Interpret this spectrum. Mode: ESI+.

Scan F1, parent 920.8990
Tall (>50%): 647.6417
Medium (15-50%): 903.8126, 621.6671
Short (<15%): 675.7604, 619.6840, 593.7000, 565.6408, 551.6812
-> Ion formula probably C59H118NO5+. This scan alone may not settle the call. Elutes at 74.0 min.

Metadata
Organism or sample type: Homo sapiens
Instrument: LTQ Orbitrap Velos
Study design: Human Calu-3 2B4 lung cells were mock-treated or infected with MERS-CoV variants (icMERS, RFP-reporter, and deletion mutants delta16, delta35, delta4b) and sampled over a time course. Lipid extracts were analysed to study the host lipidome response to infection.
Method: lipidomics, positive mode
Material: Calu-3 2B4 cells
Treatment: MERS-CoV delta16 mutant infection
Time: 18 hours
Title: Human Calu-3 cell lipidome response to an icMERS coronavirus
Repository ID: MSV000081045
